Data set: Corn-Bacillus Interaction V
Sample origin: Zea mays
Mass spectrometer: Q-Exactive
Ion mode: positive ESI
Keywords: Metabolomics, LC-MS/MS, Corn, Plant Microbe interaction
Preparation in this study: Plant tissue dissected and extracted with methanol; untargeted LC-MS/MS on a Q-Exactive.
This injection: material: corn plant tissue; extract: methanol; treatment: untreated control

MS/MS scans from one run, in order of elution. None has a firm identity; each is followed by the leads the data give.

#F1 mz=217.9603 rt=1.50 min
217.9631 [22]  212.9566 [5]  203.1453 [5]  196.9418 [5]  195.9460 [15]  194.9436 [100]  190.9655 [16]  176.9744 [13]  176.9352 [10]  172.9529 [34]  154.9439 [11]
Reads as inorganic or metal-containing ion. Confidence 0.80.

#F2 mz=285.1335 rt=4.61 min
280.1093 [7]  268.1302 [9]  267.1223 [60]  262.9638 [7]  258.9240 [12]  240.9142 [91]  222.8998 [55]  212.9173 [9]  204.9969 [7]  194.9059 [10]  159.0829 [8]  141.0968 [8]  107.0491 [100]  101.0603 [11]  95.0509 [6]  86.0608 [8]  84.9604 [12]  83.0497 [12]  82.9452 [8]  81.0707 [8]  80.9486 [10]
Best ion formula, uncertain: C14H21O6+. Another ion of the same compound would help confirm this. Confidence 0.68.
Assigned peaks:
  267.1223 = C14H19O5+ (loss of H2O)
  107.0491 = C7H7O+ (loss of C7H14O5)
  101.0603 = C5H9O2+ (loss of C9H12O4)
  83.0497 = C5H7O+
  81.0707 = C6H9+

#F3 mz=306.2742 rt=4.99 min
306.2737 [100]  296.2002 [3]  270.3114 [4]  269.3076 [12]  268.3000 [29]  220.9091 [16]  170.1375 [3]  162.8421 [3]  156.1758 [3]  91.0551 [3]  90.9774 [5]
Not annotated.

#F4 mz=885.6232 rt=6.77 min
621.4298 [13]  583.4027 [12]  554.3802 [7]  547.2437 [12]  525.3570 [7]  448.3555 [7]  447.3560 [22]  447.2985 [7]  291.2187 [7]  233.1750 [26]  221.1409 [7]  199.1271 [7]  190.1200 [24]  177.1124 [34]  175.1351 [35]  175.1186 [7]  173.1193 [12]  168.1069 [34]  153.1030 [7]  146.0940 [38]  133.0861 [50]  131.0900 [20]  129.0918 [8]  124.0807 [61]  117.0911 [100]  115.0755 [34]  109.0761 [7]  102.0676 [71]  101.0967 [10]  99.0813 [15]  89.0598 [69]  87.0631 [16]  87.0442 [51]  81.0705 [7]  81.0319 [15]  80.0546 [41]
Not annotated.

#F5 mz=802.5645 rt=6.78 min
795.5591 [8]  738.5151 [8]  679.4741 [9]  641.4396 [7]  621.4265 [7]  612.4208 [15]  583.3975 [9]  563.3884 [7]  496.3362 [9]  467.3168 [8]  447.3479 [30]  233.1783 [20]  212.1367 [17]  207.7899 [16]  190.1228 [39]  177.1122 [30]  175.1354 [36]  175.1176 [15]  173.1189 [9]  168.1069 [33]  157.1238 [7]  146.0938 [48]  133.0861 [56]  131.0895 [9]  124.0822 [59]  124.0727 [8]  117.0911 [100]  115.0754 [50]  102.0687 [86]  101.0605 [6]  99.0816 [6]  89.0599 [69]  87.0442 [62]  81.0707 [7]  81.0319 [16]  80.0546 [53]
Unassigned.

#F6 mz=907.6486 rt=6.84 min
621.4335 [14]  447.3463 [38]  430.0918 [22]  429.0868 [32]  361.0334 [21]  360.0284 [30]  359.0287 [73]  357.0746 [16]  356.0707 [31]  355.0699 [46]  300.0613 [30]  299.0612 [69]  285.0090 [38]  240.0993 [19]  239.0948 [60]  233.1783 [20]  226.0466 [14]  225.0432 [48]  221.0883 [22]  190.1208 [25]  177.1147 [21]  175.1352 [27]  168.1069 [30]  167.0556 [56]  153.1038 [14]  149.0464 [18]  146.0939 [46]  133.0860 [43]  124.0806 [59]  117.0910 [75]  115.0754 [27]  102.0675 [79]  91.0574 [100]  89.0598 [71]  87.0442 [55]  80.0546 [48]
Unknown.
